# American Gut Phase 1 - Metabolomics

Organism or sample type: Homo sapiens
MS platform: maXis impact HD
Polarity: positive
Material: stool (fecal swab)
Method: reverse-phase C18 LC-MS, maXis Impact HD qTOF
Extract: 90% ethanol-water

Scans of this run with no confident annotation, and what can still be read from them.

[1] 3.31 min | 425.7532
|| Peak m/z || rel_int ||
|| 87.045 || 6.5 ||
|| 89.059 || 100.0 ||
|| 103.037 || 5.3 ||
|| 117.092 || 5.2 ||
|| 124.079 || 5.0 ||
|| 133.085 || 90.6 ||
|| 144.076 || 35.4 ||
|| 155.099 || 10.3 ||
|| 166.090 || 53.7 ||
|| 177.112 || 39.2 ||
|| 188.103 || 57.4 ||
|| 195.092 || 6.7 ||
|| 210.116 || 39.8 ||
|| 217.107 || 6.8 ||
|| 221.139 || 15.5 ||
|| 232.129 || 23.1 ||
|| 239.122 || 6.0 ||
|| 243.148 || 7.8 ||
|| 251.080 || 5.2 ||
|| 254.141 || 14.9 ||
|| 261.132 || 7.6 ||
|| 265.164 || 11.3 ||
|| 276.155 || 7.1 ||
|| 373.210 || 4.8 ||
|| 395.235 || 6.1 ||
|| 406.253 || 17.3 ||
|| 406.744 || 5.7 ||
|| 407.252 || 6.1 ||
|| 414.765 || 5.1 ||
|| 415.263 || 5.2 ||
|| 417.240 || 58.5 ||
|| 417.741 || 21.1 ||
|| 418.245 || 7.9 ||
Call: Low-mass fragments fit 144.076 C5H10N3O2+, 89.059 C4H9O2+. Often a marker: 89.059 (polyethylene glycol unit); isomers are possible. No confident formula. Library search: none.

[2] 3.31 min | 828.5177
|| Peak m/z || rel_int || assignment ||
|| 87.043 || 5.5 || C4H7O2+ ||
|| 89.059 || 24.6 || C4H9O2+ ||
|| 90.064 || 3.2 ||  ||
|| 91.051 || 1.2 ||  ||
|| 103.038 || 4.2 ||  ||
|| 123.044 || 1.2 ||  ||
|| 131.071 || 2.7 ||  ||
|| 132.072 || 1.3 ||  ||
|| 133.086 || 41.8 || C6H13O3+ ||
|| 156.076 || 2.1 ||  ||
|| 175.092 || 3.8 ||  ||
|| 177.113 || 10.6 ||  ||
|| 219.120 || 2.4 ||  ||
|| 223.154 || 2.1 || C10H23O5+ ||
|| 239.141 || 1.7 || C17H19O+ ||
|| 240.152 || 1.4 ||  ||
|| 265.164 || 2.5 || C12H25O6+ ||
|| 272.813 || 1.5 ||  ||
|| 323.174 || 1.7 ||  ||
|| 333.170 || 1.3 ||  ||
|| 366.996 || 1.7 ||  ||
|| 372.231 || 1.3 ||  ||
|| 427.156 || 1.3 ||  ||
|| 453.152 || 1.3 ||  ||
|| 463.161 || 1.3 ||  ||
|| 544.670 || 1.4 ||  ||
|| 635.398 || 1.5 ||  ||
|| 670.177 || 1.3 ||  ||
|| 676.754 || 1.3 ||  ||
|| 708.824 || 1.3 ||  ||
|| 811.385 || 2.4 ||  ||
|| 811.494 || 17.2 ||  ||
|| 812.492 || 5.9 ||  ||
|| 824.793 || 1.6 ||  ||
|| 825.489 || 2.8 ||  ||
|| 828.516 || 100.0 || C36H78NO19+ precursor ||
Call: Tentatively OCCOCCOCCOCCOCCOCCOCCOCCOCCOCCOCCOCCOCCOCCOCCOCCOCCOCCO (C36H74O19, [M+NH4]+). This scan alone may not settle the call.
Ranked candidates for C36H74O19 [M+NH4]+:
  OCCOCCOCCOCCOCCOCCOCCOCCOCCOCCOCCOCCOCCOCCOCCOCCOCCOCCO (0.65)
  not listed (0.35)

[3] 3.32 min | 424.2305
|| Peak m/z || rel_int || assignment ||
|| 80.053 || 6.1 ||  ||
|| 87.043 || 14.0 || C4H7O2+ ||
|| 89.059 || 100.0 || C4H9O2+ ||
|| 90.063 || 15.2 ||  ||
|| 103.037 || 36.8 ||  ||
|| 103.074 || 5.7 || C5H11O2+ ||
|| 124.079 || 5.9 ||  ||
|| 133.086 || 79.4 || C6H13O3+ ||
|| 134.088 || 8.1 ||  ||
|| 144.077 || 27.5 ||  ||
|| 147.064 || 9.0 ||  ||
|| 166.089 || 30.3 ||  ||
|| 173.080 || 9.6 || C8H13O4+ ||
|| 177.113 || 58.6 || C11H15NO+• ||
|| 188.102 || 40.4 ||  ||
|| 195.092 || 13.6 ||  ||
|| 199.124 || 17.4 ||  ||
|| 210.116 || 28.3 ||  ||
|| 217.100 || 8.8 || C17H13+ ||
|| 221.137 || 22.7 || C10H21O5+ ||
|| 232.126 || 15.2 ||  ||
|| 243.151 || 7.6 ||  ||
|| 254.143 || 11.6 ||  ||
|| 261.127 || 7.0 || C19H17O+ ||
|| 265.170 || 6.8 ||  ||
|| 283.175 || 9.0 || C12H27O7+ ||
|| 298.173 || 6.0 ||  ||
|| 395.737 || 6.3 ||  ||
|| 406.251 || 21.9 ||  ||
|| 417.240 || 44.7 ||  ||
|| 417.743 || 11.6 ||  ||
|| 422.232 || 5.5 ||  ||
Call: Tentative composition C22H34NO7+. This scan alone may not settle the call.

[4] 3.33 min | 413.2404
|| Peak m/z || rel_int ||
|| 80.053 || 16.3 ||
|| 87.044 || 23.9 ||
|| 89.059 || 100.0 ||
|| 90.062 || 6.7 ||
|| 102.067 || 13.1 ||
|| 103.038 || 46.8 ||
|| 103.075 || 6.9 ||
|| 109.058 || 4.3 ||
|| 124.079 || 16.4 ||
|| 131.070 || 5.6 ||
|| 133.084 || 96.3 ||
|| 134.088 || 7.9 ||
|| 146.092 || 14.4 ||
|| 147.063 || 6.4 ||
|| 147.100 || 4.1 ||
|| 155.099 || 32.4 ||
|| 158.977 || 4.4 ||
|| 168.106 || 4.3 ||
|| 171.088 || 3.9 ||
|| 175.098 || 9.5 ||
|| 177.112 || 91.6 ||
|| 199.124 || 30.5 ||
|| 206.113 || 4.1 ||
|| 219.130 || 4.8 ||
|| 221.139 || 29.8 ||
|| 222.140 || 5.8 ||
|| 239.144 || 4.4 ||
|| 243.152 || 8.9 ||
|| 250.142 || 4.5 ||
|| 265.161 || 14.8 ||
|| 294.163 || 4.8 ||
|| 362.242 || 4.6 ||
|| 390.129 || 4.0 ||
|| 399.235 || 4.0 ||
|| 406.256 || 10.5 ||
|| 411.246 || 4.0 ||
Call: Probably not a sample metabolite as such: magnesium adduct ion, MgC15H39N3O6S+.

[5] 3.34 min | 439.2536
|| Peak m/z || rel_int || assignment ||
|| 80.054 || 6.4 ||  ||
|| 87.043 || 7.9 || C4H7O2+ ||
|| 89.059 || 99.7 || C4H9O2+ ||
|| 90.062 || 2.9 ||  ||
|| 102.067 || 5.4 ||  ||
|| 107.069 || 2.4 ||  ||
|| 124.080 || 4.3 ||  ||
|| 131.068 || 4.5 ||  ||
|| 133.085 || 100.0 || C6H13O3+ ||
|| 134.089 || 7.4 ||  ||
|| 144.077 || 31.7 ||  ||
|| 155.099 || 12.0 ||  ||
|| 166.090 || 32.9 ||  ||
|| 175.096 || 4.4 || C8H15O4+ ||
|| 177.112 || 52.6 || C8H17O4+ ||
|| 178.116 || 3.2 ||  ||
|| 188.103 || 39.9 ||  ||
|| 199.123 || 10.0 ||  ||
|| 210.116 || 21.3 ||  ||
|| 221.138 || 16.3 || C10H21O5+ ||
|| 232.129 || 12.1 ||  ||
|| 239.149 || 2.8 ||  ||
|| 243.152 || 8.9 ||  ||
|| 254.145 || 5.8 ||  ||
|| 265.163 || 5.9 || C12H25O6+ ||
|| 276.156 || 3.8 ||  ||
|| 283.175 || 3.7 ||  ||
|| 417.236 || 2.1 ||  ||
|| 428.263 || 6.2 ||  ||
|| 428.766 || 2.6 ||  ||
|| 436.221 || 2.0 ||  ||
|| 437.236 || 4.6 ||  ||
|| 439.250 || 8.5 || C20H39O10+ precursor ||
Call: Tentative composition C20H39O10+. This ion alone may not settle the call.

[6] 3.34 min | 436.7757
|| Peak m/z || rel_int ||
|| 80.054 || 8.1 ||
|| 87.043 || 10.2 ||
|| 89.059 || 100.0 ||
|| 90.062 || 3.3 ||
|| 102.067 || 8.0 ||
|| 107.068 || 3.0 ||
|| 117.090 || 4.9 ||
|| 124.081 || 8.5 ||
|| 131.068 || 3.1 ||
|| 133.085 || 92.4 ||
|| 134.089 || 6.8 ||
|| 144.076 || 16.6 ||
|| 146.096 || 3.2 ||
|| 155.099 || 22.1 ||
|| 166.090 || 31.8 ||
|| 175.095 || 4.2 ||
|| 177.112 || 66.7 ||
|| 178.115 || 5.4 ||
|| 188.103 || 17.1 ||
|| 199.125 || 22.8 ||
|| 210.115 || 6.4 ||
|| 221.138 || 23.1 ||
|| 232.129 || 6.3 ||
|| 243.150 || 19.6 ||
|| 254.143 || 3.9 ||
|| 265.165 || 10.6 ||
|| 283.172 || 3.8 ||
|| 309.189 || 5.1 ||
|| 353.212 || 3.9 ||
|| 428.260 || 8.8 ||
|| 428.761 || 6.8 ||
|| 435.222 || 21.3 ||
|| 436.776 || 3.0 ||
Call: Low-mass fragments fit 144.076 C5H10N3O2+, 89.059 C4H9O2+, 87.043 C4H7O2+. Often a marker: 89.059 (polyethylene glycol unit); isomers are possible. No confident formula. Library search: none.

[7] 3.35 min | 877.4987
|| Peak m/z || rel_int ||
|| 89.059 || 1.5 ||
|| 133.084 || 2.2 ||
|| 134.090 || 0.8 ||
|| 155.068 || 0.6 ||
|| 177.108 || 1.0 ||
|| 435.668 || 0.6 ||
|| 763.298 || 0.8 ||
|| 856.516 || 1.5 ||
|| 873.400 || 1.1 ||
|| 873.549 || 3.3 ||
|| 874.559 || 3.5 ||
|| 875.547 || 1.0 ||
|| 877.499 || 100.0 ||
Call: Composition C38H78NaO20+; not identified further. This ion alone may not settle the call.

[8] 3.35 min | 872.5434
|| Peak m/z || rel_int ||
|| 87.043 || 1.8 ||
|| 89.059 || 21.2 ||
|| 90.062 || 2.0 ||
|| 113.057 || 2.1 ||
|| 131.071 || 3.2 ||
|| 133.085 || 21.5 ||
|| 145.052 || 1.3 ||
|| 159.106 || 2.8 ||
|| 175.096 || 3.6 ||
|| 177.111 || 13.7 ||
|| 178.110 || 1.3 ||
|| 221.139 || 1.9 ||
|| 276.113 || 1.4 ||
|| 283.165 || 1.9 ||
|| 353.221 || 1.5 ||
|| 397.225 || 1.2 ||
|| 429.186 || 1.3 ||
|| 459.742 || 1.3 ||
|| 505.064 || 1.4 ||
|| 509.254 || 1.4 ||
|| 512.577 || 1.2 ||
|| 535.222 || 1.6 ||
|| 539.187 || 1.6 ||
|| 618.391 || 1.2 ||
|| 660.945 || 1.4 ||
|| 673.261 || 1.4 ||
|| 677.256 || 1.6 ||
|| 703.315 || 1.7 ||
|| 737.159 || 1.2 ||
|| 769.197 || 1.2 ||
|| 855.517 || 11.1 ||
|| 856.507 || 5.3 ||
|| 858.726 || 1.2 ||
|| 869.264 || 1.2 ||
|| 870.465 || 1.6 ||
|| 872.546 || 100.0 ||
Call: Mass differences fit NH3 to 855.517. Low-mass fragments fit 89.059 C4H9O2+. Often a marker: 89.059 (polyethylene glycol unit); isomers are possible. No confident formula. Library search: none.

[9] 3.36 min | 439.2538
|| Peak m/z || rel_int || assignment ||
|| 80.056 || 4.4 ||  ||
|| 87.043 || 9.6 || C4H7O2+ ||
|| 89.059 || 100.0 || C4H9O2+ ||
|| 90.063 || 3.7 ||  ||
|| 102.067 || 3.9 ||  ||
|| 107.069 || 6.1 || C4H11O3+ ||
|| 124.083 || 3.1 ||  ||
|| 131.070 || 7.3 || C6H11O3+ ||
|| 133.085 || 82.0 || C6H13O3+ ||
|| 134.089 || 4.8 ||  ||
|| 144.076 || 33.1 ||  ||
|| 146.092 || 3.0 ||  ||
|| 155.098 || 15.2 ||  ||
|| 166.090 || 32.9 ||  ||
|| 175.095 || 6.0 || C8H15O4+ ||
|| 177.112 || 47.3 || C8H17O4+ ||
|| 178.115 || 6.3 ||  ||
|| 188.104 || 31.0 ||  ||
|| 199.125 || 9.2 ||  ||
|| 210.116 || 14.2 ||  ||
|| 219.122 || 3.5 ||  ||
|| 221.140 || 23.8 ||  ||
|| 222.143 || 2.7 ||  ||
|| 232.129 || 12.4 ||  ||
|| 239.146 || 3.7 ||  ||
|| 243.152 || 8.5 ||  ||
|| 254.142 || 5.7 ||  ||
|| 276.155 || 3.4 ||  ||
|| 283.176 || 4.9 ||  ||
|| 309.194 || 2.9 ||  ||
|| 353.215 || 3.2 ||  ||
|| 428.266 || 5.6 ||  ||
|| 437.241 || 2.8 ||  ||
|| 439.255 || 7.0 || C20H39O10+ precursor ||
Call: Tentative composition C20H39O10+. This ion alone may not settle the call.

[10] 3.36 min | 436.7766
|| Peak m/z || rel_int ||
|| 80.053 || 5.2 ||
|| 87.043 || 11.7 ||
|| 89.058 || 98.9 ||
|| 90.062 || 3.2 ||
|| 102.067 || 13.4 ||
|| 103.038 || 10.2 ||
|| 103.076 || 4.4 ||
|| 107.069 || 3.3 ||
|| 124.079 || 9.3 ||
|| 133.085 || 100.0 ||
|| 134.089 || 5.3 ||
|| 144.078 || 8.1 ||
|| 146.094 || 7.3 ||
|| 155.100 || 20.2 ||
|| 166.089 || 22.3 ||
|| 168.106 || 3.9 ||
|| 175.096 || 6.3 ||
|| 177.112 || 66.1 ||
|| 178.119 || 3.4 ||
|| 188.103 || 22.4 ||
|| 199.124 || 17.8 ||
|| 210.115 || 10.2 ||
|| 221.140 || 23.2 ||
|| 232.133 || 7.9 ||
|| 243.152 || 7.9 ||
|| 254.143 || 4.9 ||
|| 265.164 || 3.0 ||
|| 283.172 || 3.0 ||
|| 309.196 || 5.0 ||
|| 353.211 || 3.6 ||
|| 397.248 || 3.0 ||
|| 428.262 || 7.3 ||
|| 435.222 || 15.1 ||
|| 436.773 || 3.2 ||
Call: Low-mass fragments fit 133.085 C6H13O3+, 103.038 C4H7O3+. Often a marker: 133.085 (polyethylene glycol unit); isomers are possible. No confident formula. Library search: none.

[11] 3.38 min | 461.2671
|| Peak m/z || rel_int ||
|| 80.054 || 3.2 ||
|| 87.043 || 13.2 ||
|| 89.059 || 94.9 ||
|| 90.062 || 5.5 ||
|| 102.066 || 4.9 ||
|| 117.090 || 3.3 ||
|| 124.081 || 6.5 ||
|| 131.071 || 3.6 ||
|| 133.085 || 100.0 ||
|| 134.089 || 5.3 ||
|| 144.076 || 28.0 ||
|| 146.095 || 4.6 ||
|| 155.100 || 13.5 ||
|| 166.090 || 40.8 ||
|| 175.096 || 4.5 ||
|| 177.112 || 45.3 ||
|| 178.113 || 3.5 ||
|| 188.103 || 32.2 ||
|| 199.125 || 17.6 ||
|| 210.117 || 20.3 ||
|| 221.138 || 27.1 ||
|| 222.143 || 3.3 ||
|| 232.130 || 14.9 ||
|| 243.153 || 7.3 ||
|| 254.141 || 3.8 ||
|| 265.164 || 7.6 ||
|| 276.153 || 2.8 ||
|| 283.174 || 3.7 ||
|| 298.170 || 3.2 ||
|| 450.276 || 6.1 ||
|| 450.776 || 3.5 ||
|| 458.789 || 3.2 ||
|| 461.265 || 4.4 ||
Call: Low-mass fragments fit 144.076 C5H10N3O2+, 89.059 C4H9O2+, 87.043 C4H7O2+. Often a marker: 89.059 (polyethylene glycol unit); isomers are possible. Candidate ion formulas, none certain: C23H42O7P+ (73% of fragment height). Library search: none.

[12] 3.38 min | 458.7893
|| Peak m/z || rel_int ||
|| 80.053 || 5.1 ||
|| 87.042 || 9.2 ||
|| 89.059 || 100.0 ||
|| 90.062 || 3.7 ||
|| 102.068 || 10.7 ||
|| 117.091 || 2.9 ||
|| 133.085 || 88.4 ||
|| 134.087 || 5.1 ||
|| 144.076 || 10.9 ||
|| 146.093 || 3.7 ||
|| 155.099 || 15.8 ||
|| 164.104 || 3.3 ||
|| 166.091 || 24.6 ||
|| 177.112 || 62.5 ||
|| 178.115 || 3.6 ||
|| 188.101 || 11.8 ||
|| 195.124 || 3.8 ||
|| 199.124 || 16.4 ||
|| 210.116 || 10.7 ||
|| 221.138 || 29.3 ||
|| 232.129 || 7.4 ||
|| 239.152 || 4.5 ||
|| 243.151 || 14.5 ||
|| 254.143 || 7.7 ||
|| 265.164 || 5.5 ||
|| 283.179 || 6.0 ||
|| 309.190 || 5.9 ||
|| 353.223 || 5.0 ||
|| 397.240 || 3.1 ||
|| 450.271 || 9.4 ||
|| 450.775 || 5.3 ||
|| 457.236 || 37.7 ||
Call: Low-mass fragments fit 144.076 C5H10N3O2+, 89.059 C4H9O2+. Often a marker: 89.059 (polyethylene glycol unit); isomers are possible. No confident formula. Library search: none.

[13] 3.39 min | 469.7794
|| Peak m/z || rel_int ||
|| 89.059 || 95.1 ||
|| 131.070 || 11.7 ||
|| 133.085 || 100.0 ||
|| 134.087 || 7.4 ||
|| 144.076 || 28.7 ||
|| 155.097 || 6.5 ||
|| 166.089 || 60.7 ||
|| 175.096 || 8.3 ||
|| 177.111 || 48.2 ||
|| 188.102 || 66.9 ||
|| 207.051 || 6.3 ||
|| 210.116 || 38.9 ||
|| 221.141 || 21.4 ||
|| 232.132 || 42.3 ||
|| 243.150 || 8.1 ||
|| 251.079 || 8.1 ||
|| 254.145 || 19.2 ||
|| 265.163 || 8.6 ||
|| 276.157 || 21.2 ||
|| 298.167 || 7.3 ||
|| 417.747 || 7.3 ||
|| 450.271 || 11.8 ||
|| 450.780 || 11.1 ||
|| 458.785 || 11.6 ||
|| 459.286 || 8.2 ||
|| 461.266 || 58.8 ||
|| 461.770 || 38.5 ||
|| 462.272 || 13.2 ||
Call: Low-mass fragments fit 131.070 C6H11O3+, 89.059 C4H9O2+. Often a marker: 89.059 (polyethylene glycol unit); isomers are possible. No confident formula. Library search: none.

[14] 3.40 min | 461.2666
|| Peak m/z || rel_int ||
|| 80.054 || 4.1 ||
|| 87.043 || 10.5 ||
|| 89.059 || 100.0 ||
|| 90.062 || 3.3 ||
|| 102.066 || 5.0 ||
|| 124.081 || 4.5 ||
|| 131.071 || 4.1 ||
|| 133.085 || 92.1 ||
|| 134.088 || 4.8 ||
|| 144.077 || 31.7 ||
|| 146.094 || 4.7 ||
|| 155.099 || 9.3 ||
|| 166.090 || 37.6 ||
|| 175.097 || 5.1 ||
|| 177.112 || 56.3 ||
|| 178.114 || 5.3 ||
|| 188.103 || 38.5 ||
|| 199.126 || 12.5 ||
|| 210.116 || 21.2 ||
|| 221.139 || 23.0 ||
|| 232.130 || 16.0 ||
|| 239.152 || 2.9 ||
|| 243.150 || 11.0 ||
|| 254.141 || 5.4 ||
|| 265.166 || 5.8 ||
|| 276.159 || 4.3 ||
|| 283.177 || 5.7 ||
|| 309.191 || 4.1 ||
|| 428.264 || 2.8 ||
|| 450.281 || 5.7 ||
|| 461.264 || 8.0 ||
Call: Low-mass fragments fit 102.066 C3H8N3O+, 89.059 C4H9O2+, 87.043 C4H7O2+. Often a marker: 89.059 (polyethylene glycol unit); isomers are possible. No confident formula. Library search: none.

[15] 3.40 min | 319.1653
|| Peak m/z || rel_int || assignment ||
|| 122.061 || 3.3 ||  ||
|| 124.072 || 4.8 ||  ||
|| 126.091 || 4.2 || C7H12NO+ ||
|| 132.082 || 4.4 ||  ||
|| 134.060 || 11.5 || C8H8NO+ ||
|| 135.070 || 3.7 ||  ||
|| 136.074 || 5.5 ||  ||
|| 148.076 || 89.0 || C9H10NO+ ||
|| 149.082 || 9.2 ||  ||
|| 164.067 || 5.0 ||  ||
|| 166.054 || 7.4 ||  ||
|| 166.086 || 100.0 || C9H12NO2+ ||
|| 167.088 || 5.3 ||  ||
|| 173.083 || 6.3 ||  ||
|| 176.070 || 9.7 || C10H10NO2+ ||
|| 177.072 || 3.2 ||  ||
|| 190.088 || 9.2 ||  ||
|| 194.081 || 90.5 || C10H12NO3+ ||
|| 195.085 || 8.5 ||  ||
|| 202.127 || 3.8 ||  ||
|| 216.099 || 9.0 ||  ||
|| 229.130 || 3.3 ||  ||
|| 230.117 || 6.4 || C14H16NO2+ (loss of C3H7NO2) ||
|| 231.151 || 5.5 ||  ||
|| 258.112 || 16.1 || C15H16NO3+ (loss of C2H7NO) ||
|| 259.141 || 7.0 ||  ||
|| 273.162 || 25.9 ||  ||
|| 286.113 || 3.8 ||  ||
|| 289.156 || 3.3 ||  ||
|| 291.167 || 20.1 ||  ||
|| 292.176 || 3.3 ||  ||
|| 299.143 || 4.1 ||  ||
|| 301.156 || 48.5 ||  ||
|| 302.157 || 13.1 ||  ||
|| 304.119 || 26.3 ||  ||
|| 319.166 || 32.2 || C17H23N2O4+ precursor ||
Call: C17H23N2O4+; most likely C17H22N2O4 as [M+H]+. No structure assigned. This scan alone may not settle the call.
Ranked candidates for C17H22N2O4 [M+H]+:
  CCc1c(Cc2[nH]c(C(=O)O)c(C)c2CC)[nH]c(C(=O)O)c1C (0.11)
  not listed (0.89)

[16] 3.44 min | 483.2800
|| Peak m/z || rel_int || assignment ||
|| 87.043 || 6.0 || C4H7O2+ ||
|| 89.059 || 100.0 || C4H9O2+ ||
|| 90.063 || 6.8 ||  ||
|| 102.067 || 5.2 ||  ||
|| 107.069 || 4.0 ||  ||
|| 117.091 || 4.5 || C6H13O2+ ||
|| 124.080 || 4.6 ||  ||
|| 131.068 || 8.5 ||  ||
|| 133.085 || 82.8 || C6H13O3+ ||
|| 134.086 || 3.6 ||  ||
|| 144.077 || 25.1 ||  ||
|| 155.098 || 8.8 ||  ||
|| 166.089 || 31.9 ||  ||
|| 175.096 || 4.0 || C8H15O4+ ||
|| 177.111 || 58.0 || C8H17O4+ ||
|| 188.103 || 31.5 ||  ||
|| 199.127 || 10.5 ||  ||
|| 210.116 || 22.6 ||  ||
|| 219.120 || 3.8 ||  ||
|| 221.138 || 27.0 || C10H21O5+ ||
|| 222.142 || 3.2 ||  ||
|| 232.130 || 18.1 ||  ||
|| 239.148 || 4.2 || C10H23O6+ ||
|| 243.150 || 8.1 ||  ||
|| 254.143 || 9.5 ||  ||
|| 265.167 || 6.2 ||  ||
|| 283.172 || 4.2 ||  ||
|| 309.188 || 3.3 ||  ||
|| 472.295 || 5.9 ||  ||
|| 472.796 || 3.2 ||  ||
|| 481.264 || 6.5 ||  ||
|| 481.298 || 4.2 ||  ||
|| 483.279 || 7.5 || C22H43O11+ precursor ||
Call: Tentative composition C22H43O11+. This ion alone may not settle the call.
